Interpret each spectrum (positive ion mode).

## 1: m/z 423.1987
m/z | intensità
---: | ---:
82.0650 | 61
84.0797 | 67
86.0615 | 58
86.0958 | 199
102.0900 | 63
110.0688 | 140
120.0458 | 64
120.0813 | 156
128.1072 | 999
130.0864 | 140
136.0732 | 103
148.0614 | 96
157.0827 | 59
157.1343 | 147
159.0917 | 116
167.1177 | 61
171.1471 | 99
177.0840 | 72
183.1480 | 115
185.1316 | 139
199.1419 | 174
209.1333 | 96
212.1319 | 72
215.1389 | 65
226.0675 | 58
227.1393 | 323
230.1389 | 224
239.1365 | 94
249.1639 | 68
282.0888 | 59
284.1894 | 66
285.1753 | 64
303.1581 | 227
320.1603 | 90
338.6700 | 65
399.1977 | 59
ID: Fragments with one fitting formula: 130.0864 C6H12NO2+, 128.1072 C7H14NO+, 120.0813 C8H10N+, 86.0958 C5H12N+, 84.0797 C5H10N+. Often a marker: 120.0813 (phenylalanine immonium), 86.0958 (leucine or isoleucine immonium); isomers are possible. Retention time: 134 s.

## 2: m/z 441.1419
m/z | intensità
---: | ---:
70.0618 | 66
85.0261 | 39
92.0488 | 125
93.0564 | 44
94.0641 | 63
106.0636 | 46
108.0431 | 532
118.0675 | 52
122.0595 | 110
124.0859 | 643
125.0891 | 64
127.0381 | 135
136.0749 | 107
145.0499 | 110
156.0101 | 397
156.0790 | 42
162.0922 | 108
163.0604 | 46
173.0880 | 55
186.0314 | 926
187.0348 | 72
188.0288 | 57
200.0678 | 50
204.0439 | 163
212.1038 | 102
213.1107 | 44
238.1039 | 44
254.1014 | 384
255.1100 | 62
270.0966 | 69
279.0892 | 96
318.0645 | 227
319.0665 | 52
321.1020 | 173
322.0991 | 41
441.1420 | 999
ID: Losses from the precursor: C6H10O5 to 279.0892. Main product ions: 318.0645 C12H16NO7S+, 254.1014 C12H16NO5+, 186.0314 C6H8N3O2S+, 156.0101 C6H6NO2S+, 124.0859 C6H10N3+, 108.0431 C6H6NO+. Likely Cc1cc(C)nc(NS(=O)(=O)c2ccc(NC3OC(CO)C(O)C(O)C3O)cc2)n1 (C18H24N4O7S, [M+H]+). Likely class: Benzene and substituted derivatives. Retention time: 136 s.
Structure candidates for C18H24N4O7S [M+H]+, most likely first: Cc1cc(C)nc(NS(=O)(=O)c2ccc(NC3OC(CO)C(O)C(O)C3O)cc2)n1 (0.76) | not listed (0.24)

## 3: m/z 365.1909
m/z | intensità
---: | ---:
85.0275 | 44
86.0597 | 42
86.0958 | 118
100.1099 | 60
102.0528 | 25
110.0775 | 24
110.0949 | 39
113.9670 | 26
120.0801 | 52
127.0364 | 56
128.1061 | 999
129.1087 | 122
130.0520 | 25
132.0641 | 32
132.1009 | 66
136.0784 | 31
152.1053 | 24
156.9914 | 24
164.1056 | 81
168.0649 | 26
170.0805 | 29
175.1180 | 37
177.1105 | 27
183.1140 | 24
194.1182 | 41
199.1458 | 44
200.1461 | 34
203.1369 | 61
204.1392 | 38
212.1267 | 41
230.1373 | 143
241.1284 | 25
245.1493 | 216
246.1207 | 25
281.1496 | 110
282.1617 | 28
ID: Best ion formula, uncertain: C15H29N2O8+. This spectrum alone may not be enough to confirm it. Retention time: 137 s.

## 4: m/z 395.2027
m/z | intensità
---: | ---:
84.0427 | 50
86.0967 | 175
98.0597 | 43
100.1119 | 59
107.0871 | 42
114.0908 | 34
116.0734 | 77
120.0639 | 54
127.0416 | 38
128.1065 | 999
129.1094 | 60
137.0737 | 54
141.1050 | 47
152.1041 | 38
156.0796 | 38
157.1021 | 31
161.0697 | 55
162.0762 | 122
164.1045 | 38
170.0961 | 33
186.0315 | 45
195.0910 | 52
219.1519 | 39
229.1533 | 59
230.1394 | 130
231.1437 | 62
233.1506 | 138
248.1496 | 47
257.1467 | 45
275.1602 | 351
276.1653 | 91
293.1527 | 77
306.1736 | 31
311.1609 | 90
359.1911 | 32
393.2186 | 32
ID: Losses from the precursor: C6H10O5 to 233.1506. Fragments with one fitting formula: 120.0639 C4H10NO3+, 100.1119 C6H14N+, 86.0967 C5H12N+. Often a marker: 86.0967 (leucine or isoleucine immonium); isomers are possible. Retention time: 139 s.

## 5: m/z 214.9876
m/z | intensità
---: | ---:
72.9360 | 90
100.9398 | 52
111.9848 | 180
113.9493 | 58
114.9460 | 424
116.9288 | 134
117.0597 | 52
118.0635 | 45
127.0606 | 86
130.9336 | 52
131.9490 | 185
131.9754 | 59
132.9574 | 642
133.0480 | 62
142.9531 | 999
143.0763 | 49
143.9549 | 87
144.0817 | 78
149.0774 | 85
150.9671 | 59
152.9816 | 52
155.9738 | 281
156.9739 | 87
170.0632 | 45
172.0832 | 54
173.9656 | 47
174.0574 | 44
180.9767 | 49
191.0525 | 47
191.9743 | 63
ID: Reads as inorganic or metal-containing ion. Retention time: 139 s.

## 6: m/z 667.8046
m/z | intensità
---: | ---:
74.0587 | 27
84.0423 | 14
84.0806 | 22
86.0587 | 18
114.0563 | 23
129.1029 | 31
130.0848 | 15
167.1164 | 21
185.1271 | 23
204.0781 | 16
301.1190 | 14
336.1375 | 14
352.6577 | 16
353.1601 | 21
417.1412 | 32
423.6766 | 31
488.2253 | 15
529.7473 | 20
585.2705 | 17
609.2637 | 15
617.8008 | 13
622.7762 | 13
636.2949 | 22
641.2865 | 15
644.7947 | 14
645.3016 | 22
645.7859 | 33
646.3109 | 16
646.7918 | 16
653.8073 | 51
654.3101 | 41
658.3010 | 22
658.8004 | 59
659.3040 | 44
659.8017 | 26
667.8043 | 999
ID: Fragments with one fitting formula: 129.1029 C6H13N2O+, 86.0587 C4H8NO+, 84.0806 C5H10N+, 74.0587 C3H8NO+. Often a marker: 84.0806 (lysine or pipecolate immonium); isomers are possible. Retention time: 140 s.

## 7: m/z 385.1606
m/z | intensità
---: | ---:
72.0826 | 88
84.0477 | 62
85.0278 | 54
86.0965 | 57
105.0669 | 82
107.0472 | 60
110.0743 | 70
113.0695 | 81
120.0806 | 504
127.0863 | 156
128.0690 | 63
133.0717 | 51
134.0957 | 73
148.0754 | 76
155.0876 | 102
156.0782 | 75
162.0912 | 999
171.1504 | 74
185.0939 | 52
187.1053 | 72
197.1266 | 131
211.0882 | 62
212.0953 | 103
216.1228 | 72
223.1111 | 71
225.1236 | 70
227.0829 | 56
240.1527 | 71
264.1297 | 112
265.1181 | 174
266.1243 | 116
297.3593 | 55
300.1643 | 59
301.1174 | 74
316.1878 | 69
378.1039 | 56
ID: Fragments with one fitting formula: 134.0957 C9H12N+, 120.0806 C8H10N+, 86.0965 C5H12N+, 85.0278 C4H5O2+. Often a marker: 120.0806 (phenylalanine immonium); isomers are possible. Retention time: 144 s.

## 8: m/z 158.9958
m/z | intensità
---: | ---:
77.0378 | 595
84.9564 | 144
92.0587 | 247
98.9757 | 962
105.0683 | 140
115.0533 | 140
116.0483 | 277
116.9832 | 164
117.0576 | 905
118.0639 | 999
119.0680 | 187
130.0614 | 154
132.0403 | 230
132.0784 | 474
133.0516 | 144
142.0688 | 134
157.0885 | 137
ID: Probably not a sample metabolite as such: iron adduct ion, FeC2H7N4O+. A better scan would help confirm this. Retention time: 148 s.

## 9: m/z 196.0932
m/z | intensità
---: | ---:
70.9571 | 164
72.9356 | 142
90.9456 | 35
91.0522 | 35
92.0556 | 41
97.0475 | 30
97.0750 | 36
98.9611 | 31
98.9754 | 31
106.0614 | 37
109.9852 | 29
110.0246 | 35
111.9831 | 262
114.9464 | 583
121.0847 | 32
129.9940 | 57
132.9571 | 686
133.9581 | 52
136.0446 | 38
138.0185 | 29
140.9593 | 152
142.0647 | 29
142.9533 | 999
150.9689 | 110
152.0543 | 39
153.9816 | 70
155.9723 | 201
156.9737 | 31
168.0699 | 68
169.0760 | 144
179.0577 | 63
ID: The ion is C8H15NNaO3+. This ion alone may not settle the call. Much of the strong signal is not assigned to this ion. Retention time: 155 s.

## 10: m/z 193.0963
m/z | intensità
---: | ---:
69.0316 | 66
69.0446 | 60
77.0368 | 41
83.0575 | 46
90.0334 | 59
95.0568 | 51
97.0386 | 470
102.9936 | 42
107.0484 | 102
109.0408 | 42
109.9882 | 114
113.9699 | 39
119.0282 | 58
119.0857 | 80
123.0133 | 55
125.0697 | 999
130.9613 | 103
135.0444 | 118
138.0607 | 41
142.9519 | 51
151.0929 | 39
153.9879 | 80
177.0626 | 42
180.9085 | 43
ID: Ion C10H13N2O2+, likely [M+H]+ of C10H12N2O2; structure open. A better scan would help confirm this. Retention time: 155 s.

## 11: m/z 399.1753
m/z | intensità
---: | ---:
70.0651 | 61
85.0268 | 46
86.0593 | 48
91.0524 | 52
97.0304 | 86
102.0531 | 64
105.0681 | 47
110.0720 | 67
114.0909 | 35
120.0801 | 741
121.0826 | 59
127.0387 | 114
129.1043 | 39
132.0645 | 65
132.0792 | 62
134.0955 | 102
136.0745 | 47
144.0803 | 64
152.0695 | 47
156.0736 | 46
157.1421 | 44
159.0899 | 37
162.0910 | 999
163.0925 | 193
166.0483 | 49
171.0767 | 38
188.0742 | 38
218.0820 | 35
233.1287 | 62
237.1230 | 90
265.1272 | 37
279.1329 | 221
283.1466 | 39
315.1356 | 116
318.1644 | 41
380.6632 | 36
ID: Assigned ions: 162.0910 C10H12NO+, 120.0801 C8H10N+. Ion C18H27N2O8+, likely [M+H]+ of C18H26N2O8; structure open. Retention time: 163 s.

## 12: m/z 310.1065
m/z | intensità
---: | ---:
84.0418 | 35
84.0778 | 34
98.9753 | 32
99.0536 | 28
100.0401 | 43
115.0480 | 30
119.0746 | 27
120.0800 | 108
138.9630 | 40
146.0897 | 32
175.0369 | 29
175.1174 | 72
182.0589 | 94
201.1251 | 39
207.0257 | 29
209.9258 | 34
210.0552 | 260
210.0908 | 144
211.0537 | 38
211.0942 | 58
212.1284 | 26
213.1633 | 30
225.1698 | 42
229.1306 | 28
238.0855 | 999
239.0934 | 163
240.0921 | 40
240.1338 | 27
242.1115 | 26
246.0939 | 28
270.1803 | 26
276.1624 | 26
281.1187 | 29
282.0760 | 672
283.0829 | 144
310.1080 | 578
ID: Losses from the precursor: C2H4 to 282.0760. Fragment formulas: 282.0760 C16H12NO4+, 238.0855 C15H12NO2+, 210.0552 C13H8NO2+. Best ion formula, uncertain: C18H16NO4+. Retention time: 163 s.

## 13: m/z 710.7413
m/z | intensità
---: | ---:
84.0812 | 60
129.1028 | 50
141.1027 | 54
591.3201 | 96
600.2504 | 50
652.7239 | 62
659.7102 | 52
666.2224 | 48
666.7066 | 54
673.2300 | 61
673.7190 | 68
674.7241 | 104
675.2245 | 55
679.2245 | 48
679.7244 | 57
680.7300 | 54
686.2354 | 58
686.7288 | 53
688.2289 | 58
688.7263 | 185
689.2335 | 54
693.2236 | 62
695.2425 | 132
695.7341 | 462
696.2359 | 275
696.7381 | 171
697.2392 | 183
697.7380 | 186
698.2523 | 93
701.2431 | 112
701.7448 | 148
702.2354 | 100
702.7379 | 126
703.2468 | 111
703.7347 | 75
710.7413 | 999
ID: Losses from the precursor: CH2O to 680.7300, 2 H2O to 674.7241. Fragments with one fitting formula: 141.1027 C7H13N2O+, 129.1028 C6H13N2O+, 84.0812 C5H10N+. Retention time: 166 s.

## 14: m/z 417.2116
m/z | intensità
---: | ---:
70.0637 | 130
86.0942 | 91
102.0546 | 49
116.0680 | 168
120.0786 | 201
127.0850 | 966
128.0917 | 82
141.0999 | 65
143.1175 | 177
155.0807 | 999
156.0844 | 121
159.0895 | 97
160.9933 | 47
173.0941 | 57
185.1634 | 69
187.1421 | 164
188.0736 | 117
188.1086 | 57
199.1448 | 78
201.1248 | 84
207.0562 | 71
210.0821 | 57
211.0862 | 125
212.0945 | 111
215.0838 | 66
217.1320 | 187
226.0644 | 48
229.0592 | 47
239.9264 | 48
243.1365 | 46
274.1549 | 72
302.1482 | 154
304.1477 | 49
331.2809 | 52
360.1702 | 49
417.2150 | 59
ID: Fragment formulas: 217.1320 C13H17N2O+, 155.0807 C7H11N2O2+, 127.0850 C6H11N2O+. Best ion formula, uncertain: C21H29N4O5+. Retention time: 173 s.
Structure candidates for C21H28N4O5 [M+H]+, most likely first: NC(Cc1ccccc1)C(=O)N1CCCC1C(=O)NCC(=O)N1CCCC1C(=O)O (0.11) | NCC(=O)N1CCCC1C(=O)NC(Cc1ccccc1)C(=O)N1CCCC1C(=O)O (in silico) (0.06) | not listed (0.83)

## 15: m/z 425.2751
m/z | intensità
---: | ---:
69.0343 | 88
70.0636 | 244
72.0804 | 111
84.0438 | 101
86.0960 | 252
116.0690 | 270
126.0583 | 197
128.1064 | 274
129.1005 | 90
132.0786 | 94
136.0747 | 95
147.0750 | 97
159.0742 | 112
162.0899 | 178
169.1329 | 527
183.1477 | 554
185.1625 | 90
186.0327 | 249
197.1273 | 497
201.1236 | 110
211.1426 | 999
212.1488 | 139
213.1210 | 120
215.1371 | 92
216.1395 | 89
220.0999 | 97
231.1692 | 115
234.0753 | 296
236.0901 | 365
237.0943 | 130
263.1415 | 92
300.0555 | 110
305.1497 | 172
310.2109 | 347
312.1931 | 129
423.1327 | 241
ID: Ion C21H37N4O5+, likely [M+H]+ of C21H36N4O5; structure open. A better scan would help confirm this. Retention time: 173 s.
Structure candidates for C21H36N4O5 [M+H]+, most likely first: CC(C)CC(N)C(=O)N1CCCC1C(=O)NC(C(=O)N1CCCC1C(=O)O)C(C)C (in silico) (0.12) | CCC(C)C(N)C(=O)N1CCCC1C(=O)NC(C(=O)N1CCCC1C(=O)O)C(C)C (in silico) (0.04) | not listed (0.84)

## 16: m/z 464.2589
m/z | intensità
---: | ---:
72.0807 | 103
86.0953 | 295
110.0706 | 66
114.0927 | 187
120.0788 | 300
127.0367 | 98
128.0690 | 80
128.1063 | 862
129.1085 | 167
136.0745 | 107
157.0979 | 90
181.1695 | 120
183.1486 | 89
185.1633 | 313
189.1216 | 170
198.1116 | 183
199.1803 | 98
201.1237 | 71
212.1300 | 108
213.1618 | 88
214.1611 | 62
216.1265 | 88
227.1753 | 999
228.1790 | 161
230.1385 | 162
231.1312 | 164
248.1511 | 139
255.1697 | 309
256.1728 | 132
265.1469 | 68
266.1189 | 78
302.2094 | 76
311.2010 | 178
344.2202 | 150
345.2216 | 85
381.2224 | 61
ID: Fragments with one fitting formula: 86.0953 C5H12N+, 72.0807 C4H10N+. Often a marker: 86.0953 (leucine or isoleucine immonium); isomers are possible. Retention time: 174 s.

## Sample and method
Sample origin: Pseudomonas aeruginosa
Acquired on: impact
Preparation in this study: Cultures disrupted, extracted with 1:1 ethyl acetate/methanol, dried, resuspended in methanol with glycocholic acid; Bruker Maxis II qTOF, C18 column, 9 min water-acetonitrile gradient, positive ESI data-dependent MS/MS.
Run details: medium: SCFM1 artificial sputum medium; setting: static 24-well plate, 37 C; time: 72 h; porcine gastric mucin: none; strain: PAO1
Study: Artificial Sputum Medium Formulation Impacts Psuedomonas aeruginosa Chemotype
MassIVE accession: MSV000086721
